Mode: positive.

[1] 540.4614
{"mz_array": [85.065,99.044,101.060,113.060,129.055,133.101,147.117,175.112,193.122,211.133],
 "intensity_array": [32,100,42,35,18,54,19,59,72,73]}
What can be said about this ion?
Best ion formula, uncertain: C32H62NO5+. Estimated probability 0.58. Elutes at 6.7 min.
Peak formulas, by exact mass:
- 85.065 = C5H9O+
- 99.044 = C5H7O2+
- 101.060 = C5H9O2+
- 113.060 = C6H9O2+
- 129.055 = C6H9O3+
- 147.117 = C11H15+
- 175.112 = C12H15O+
- 193.122 = C12H17O2+
- 211.133 = C12H19O3+

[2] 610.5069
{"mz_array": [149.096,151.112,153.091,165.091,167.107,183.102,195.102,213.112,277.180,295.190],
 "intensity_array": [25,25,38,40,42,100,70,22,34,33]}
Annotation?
Low-mass fragments fit 151.112 C10H15O+, 149.096 C10H13O+. Ranked ion formulas (unconfirmed): C36H68NO6+ (100% of fragment height). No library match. Elutes at 6.7 min.

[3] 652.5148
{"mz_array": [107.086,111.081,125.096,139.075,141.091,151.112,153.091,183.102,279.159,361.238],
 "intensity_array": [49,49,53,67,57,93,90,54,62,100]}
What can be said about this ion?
C38H70NO7+; most likely C38H66O7 as [M+NH4]+. No structure assigned. Estimated probability 0.72. Elutes at 6.7 min.
Peak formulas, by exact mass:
- 107.086 = C8H11+
- 111.081 = C7H11O+
- 139.075 = C8H11O2+
- 141.091 = C8H13O2+
- 151.112 = C10H15O+
- 153.091 = C9H13O2+
- 183.102 = C10H15O3+
- 279.159 = C16H23O4+

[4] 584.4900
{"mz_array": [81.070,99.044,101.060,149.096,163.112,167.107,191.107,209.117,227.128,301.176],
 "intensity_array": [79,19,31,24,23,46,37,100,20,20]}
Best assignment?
Ranked ion formulas (unconfirmed): C34H66NO6+ (92% of fragment height). Top candidate: [M+NH4]+ of C34H62O6. If C34H66NO6+: fragment formulas: 227.128 C12H19O4+, 209.117 C12H17O3+, 191.107 C12H15O2+, 167.107 C10H15O2+, 163.112 C11H15O+, 149.096 C10H13O+, 101.060 C5H9O2+, 99.044 C5H7O2+, 81.070 C6H9+. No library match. Elutes at 6.7 min.

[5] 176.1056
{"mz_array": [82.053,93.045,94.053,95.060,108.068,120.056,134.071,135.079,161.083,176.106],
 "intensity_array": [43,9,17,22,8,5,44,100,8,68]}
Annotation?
Low-mass fragments fit 134.071 C7H8N3+. Formula: undetermined. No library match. Elutes at 6.7 min.

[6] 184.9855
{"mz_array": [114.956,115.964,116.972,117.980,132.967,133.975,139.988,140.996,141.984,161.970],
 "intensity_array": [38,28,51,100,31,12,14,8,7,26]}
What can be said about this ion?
Likely inorganic or metal-containing ion. Estimated probability 0.80. Elutes at 6.7 min.

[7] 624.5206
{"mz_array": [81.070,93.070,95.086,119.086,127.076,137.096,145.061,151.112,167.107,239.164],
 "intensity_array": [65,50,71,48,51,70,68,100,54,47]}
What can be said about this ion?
Best ion formula, uncertain: C37H70NO6+. Estimated probability 0.60. Elutes at 6.7 min.
Peak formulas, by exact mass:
- 81.070 = C6H9+
- 93.070 = C7H9+
- 95.086 = C7H11+
- 119.086 = C9H11+
- 127.076 = C7H11O2+
- 137.096 = C9H13O+
- 151.112 = C10H15O+
- 167.107 = C10H15O2+
- 239.164 = C14H23O3+

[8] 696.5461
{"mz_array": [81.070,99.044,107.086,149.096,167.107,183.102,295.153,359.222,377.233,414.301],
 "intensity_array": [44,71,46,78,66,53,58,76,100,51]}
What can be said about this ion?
Low-mass fragments fit 149.096 C10H13O+, 107.086 C8H11+, 99.044 C5H7O2+, 81.070 C6H9+. Ranked ion formulas (unconfirmed): C37H80NO6P2+ (100% of fragment height). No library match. Elutes at 6.7 min.

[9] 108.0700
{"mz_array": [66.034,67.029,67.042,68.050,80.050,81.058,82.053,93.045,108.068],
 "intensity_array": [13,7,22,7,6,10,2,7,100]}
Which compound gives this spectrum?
Low-mass fragments fit 93.045 C5H5N2+, 80.050 C5H6N+, 68.050 C4H6N+, 67.029 C3H3N2+, 66.034 C4H4N+. Formula: undetermined. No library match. Elutes at 6.8 min.

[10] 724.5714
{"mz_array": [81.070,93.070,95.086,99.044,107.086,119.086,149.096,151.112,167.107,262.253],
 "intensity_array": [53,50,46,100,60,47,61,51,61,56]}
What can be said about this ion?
Tentatively the lipid HexCer 36:3;O2 (C42H77NO8, [M+H]+). This scan alone may not settle the call. Estimated probability 0.56. Elutes at 6.8 min.
Peak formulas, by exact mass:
- 81.070 = C6H9+
- 93.070 = C7H9+
- 95.086 = C7H11+
- 99.044 = C5H7O2+
- 107.086 = C8H11+
- 119.086 = C9H11+
- 149.096 = C10H13O+
- 151.112 = C10H15O+
- 167.107 = C10H15O2+
- 262.253 = C18H32N+

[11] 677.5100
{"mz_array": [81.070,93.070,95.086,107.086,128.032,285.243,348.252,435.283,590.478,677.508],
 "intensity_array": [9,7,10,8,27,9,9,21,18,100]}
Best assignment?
Best ion formula, uncertain: C37H70N2NaO7+. This scan alone may not settle the call. Estimated probability 0.71. Elutes at 6.9 min.
Peak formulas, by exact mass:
- 81.070 = C6H9+
- 93.070 = C7H9+
- 95.086 = C7H11+
- 107.086 = C8H11+
- 128.032 = C3H7NNaO3+
- 285.243 = C17H33O3+
- 435.283 = C22H40N2NaO5+
- 677.508 = precursor
Ranked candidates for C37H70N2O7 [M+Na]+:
- CC(C)CCCCCCCCCCCC(=O)OC(CCCCCCCCCCCC(C)C)CC(=O)NCC(=O)NC(CO)C(=O)O: 0.21
- NAGlySer 15:0/17:0, CCCCCCCCCCCCCCC(=O)OC(CCCCCCCC)CCCCCCCC(=O)NCC(=O)NC(CO)C(=O)O: 0.05
- none of these: 0.74

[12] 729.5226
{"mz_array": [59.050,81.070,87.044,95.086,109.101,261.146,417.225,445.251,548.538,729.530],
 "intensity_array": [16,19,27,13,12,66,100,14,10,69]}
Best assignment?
Low-mass fragments fit 109.101 C8H13+, 95.086 C7H11+, 87.044 C4H7O2+, 81.070 C6H9+, 59.050 C3H7O+. Formula: undetermined. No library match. Elutes at 7.0 min.

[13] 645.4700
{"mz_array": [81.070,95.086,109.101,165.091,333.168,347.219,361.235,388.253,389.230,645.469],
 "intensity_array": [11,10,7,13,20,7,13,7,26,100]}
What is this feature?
Best ion formula, uncertain: C37H66NaO7+. This scan alone may not settle the call. Estimated probability 0.84. Elutes at 7.0 min.
Peak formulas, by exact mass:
- 81.070 = C6H9+
- 95.086 = C7H11+
- 109.101 = C8H13+
- 165.091 = C10H13O2+
- 333.168 = C17H26NaO5+
- 347.219 = C19H32NaO4+
- 361.235 = C20H34NaO4+
- 389.230 = C21H34NaO5+
- 645.469 = precursor
Ranked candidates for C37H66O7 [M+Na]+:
- Bullatacin, CCCCCCCCCCC(O)C1CCC(C2CCC(C(O)CCCCCCCCCCC(O)CC3=CC(C)OC3=O)O2)O1: 0.18
- Bullatacinone, CCCCCCCCCCC(O)C1CCC(C2CCC(C(O)CCCCCCCCCCC3CC(CC(C)=O)C(=O)O3)O2)O1: 0.04
- Squamocin, CCCCCCC(O)CCCC(O)C1CCC(C2CCC(C(O)CCCCCCCCCCCCC3=CC(C)OC3=O)O2)O1: 0.04
- none of these: 0.74

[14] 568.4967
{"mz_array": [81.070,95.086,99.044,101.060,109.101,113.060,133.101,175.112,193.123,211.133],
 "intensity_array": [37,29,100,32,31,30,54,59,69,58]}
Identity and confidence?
Low-mass fragments fit 113.060 C6H9O2+, 109.101 C8H13+, 101.060 C5H9O2+, 99.044 C5H7O2+, 95.086 C7H11+, 81.070 C6H9+. Formula: undetermined. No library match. Elutes at 7.0 min.

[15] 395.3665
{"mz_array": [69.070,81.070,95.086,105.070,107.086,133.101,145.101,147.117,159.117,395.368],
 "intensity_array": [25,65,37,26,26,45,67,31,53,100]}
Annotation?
Low-mass fragments fit 159.117 C12H15+, 147.117 C11H15+, 145.101 C11H13+, 107.086 C8H11+, 105.070 C8H9+, 95.086 C7H11+, 81.070 C6H9+, 69.070 C5H9+. Formula: undetermined. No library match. Elutes at 7.0 min.

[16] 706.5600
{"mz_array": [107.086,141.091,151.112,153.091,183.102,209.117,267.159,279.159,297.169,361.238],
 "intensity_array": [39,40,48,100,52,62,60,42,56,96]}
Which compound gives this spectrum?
Ranked ion formulas (unconfirmed): C42H76NO7+ (96% of fragment height). Top candidate: [M+H]+ of C42H75NO7. If C42H76NO7+: main product ions: 361.238 C22H33O4+, 297.169 C16H25O5+, 279.159 C16H23O4+, 267.159 C15H23O4+, 209.117 C12H17O3+, 183.102 C10H15O3+, 153.091 C9H13O2+, 151.112 C10H15O+, 141.091 C8H13O2+, 107.086 C8H11+. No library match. Elutes at 7.0 min.

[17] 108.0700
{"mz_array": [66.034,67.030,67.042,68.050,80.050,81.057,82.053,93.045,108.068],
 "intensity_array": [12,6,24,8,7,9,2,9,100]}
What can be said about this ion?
Low-mass fragments fit 93.045 C5H5N2+, 80.050 C5H6N+, 68.050 C4H6N+, 67.030 C3H3N2+, 66.034 C4H4N+. Formula: undetermined. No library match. Elutes at 7.0 min.

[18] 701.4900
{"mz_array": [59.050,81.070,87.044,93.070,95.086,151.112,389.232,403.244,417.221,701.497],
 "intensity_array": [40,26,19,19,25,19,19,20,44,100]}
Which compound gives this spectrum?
Low-mass fragments fit 151.112 C10H15O+, 95.086 C7H11+, 93.070 C7H9+, 87.044 C4H7O2+, 81.070 C6H9+, 59.050 C3H7O+. Formula: undetermined. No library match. Elutes at 7.1 min.

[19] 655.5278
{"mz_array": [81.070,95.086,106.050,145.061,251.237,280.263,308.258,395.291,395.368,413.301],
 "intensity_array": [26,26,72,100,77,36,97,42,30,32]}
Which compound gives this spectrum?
C37H71N2O7+; most likely C37H70N2O7 as [M+H]+. No structure assigned. Estimated probability 0.96. Elutes at 7.1 min.
Peak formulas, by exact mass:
- 81.070 = C6H9+
- 95.086 = C7H11+
- 106.050 = C3H8NO3+
- 145.061 = C5H9N2O3+
- 251.237 = C17H31O+
- 280.263 = C18H34NO+
- 308.258 = C19H34NO2+
- 395.291 = C22H39N2O4+
- 413.301 = C22H41N2O5+
Ranked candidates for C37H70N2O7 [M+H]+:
- CC(C)CCCCCCCCCCCC(=O)OC(CCCCCCCCCCCC(C)C)CC(=O)NCC(=O)NC(CO)C(=O)O: 0.30
- NAGlySer 15:0/17:0, CCCCCCCCCCCCCCC(=O)OC(CCCCCCCC)CCCCCCCC(=O)NCC(=O)NC(CO)C(=O)O: 0.03
- none of these: 0.67

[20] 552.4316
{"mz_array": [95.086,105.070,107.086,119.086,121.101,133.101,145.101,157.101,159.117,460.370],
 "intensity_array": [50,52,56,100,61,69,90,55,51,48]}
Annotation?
Low-mass fragments fit 159.117 C12H15+, 157.101 C12H13+, 145.101 C11H13+, 119.086 C9H11+, 107.086 C8H11+, 105.070 C8H9+, 95.086 C7H11+. Ranked ion formulas (unconfirmed): C38H54N3+ (100% of fragment height). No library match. Elutes at 7.1 min.

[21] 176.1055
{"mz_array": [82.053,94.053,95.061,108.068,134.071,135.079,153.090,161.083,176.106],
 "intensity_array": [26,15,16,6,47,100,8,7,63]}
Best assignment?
Low-mass fragments fit 134.071 C7H8N3+. Formula: undetermined. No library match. Elutes at 7.1 min.

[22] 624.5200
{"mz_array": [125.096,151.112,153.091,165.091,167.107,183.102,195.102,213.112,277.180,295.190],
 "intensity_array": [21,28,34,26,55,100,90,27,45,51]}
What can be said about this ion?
Best ion formula, uncertain: C37H70NO6+. Estimated probability 0.52. Elutes at 7.1 min.
Peak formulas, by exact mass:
- 151.112 = C10H15O+
- 153.091 = C9H13O2+
- 165.091 = C10H13O2+
- 167.107 = C10H15O2+
- 183.102 = C10H15O3+
- 195.102 = C11H15O3+
- 213.112 = C11H17O4+
- 277.180 = C17H25O3+
- 295.190 = C17H27O4+

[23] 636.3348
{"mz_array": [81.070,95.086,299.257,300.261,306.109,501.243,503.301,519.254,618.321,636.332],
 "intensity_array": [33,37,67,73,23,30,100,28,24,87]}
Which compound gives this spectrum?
Low-mass fragments fit 95.086 C7H11+, 81.070 C6H9+. Formula: undetermined. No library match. Elutes at 7.2 min.

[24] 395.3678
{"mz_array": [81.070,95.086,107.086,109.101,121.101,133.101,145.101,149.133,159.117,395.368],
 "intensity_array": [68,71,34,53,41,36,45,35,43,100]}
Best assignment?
Low-mass fragments fit 159.117 C12H15+, 149.133 C11H17+, 145.101 C11H13+, 109.101 C8H13+, 107.086 C8H11+, 95.086 C7H11+, 81.070 C6H9+. Formula: undetermined. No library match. Elutes at 7.2 min.

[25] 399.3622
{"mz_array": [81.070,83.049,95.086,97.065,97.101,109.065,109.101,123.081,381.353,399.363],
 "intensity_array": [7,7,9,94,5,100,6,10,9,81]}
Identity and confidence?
Tentatively campest-4-en-3-one, CC(C)C(C)CCC(C)C1CCC2C3CCC4=CC(=O)CCC4(C)C3CCC12C (C28H46O, [M+H]+). Estimated probability 0.70. Elutes at 7.2 min.
Peak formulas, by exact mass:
- 81.070 = C6H9+
- 83.049 = C5H7O+
- 95.086 = C7H11+
- 97.065 = C6H9O+
- 97.101 = C7H13+
- 109.065 = C7H9O+
- 109.101 = C8H13+
- 381.353 = C28H45+ loss of H2O
- 399.363 = precursor
Ranked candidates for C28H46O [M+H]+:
- campest-4-en-3-one, CC(C)C(C)CCC(C)C1CCC2C3CCC4=CC(=O)CCC4(C)C3CCC12C: 0.70
- CCC(C)CCCC(C)C1CCC2C3CCC4=CC(=O)CCC4(C)C3CCC12C: 0.03
- none of these: 0.27

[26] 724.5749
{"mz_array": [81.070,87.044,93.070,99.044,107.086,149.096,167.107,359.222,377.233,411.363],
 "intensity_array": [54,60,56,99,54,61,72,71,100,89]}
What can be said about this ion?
Low-mass fragments fit 149.096 C10H13O+, 107.086 C8H11+, 99.044 C5H7O2+, 93.070 C7H9+, 87.044 C4H7O2+, 81.070 C6H9+. Formula: undetermined. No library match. Elutes at 7.2 min.

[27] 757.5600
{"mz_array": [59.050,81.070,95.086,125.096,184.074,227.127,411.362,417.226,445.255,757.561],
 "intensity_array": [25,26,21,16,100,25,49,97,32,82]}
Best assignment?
Low-mass fragments fit 95.086 C7H11+, 81.070 C6H9+, 59.050 C3H7O+. Formula: undetermined. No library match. Elutes at 7.3 min.

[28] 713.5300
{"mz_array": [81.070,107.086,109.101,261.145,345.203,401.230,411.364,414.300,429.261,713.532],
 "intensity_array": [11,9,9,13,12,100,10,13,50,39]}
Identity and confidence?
Low-mass fragments fit 109.101 C8H13+, 107.086 C8H11+, 81.070 C6H9+. Formula: undetermined. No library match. Elutes at 7.3 min.

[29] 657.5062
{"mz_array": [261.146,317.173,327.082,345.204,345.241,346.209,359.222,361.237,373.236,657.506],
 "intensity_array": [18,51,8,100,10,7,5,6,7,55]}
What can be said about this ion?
Best ion formula, uncertain: C39H70NaO6+. Elutes at 7.3 min.
Peak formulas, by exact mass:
- 261.146 = C14H22NaO3+
- 317.173 = C17H26NaO4+
- 345.204 = C19H30NaO4+
- 359.222 = C22H31O4+
- 373.236 = C21H34NaO4+
- 657.506 = precursor

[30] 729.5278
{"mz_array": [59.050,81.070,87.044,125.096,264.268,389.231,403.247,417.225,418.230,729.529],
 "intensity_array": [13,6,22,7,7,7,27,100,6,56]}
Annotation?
Low-mass fragments fit 87.044 C4H7O2+, 81.070 C6H9+, 59.050 C3H7O+. Formula: undetermined. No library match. Elutes at 7.3 min.

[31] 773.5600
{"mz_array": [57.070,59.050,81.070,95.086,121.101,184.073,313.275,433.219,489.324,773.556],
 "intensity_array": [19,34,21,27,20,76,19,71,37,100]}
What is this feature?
Low-mass fragments fit 95.086 C7H11+, 81.070 C6H9+, 59.050 C3H7O+, 57.070 C4H9+. Formula: undetermined. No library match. Elutes at 7.4 min.

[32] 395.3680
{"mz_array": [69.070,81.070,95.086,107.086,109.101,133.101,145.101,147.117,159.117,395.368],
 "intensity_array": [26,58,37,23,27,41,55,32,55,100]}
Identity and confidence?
Low-mass fragments fit 159.117 C12H15+, 147.117 C11H15+, 145.101 C11H13+, 109.101 C8H13+, 107.086 C8H11+, 95.086 C7H11+, 81.070 C6H9+, 69.070 C5H9+. Formula: undetermined. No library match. Elutes at 7.4 min.

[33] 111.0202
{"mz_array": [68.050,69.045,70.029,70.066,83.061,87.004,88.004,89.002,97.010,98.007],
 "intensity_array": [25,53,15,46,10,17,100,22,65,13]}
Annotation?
Formula: undetermined. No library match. Elutes at 7.4 min.

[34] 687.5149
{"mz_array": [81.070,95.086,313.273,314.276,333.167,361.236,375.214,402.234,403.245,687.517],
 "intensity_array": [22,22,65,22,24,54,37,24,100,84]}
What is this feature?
Low-mass fragments fit 95.086 C7H11+, 81.070 C6H9+. Formula: undetermined. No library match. Elutes at 7.5 min.

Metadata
Organism or sample type: Homo sapiens
MS platform: Q Exactive
Material: feces
Clinical group: healthy
Extract: ethanol-water (9:1)
Method: C18 positive ESI, Q Exactive
Title: Amerindians UrbanizationGradient
Keywords: feces, urine, skin, urban
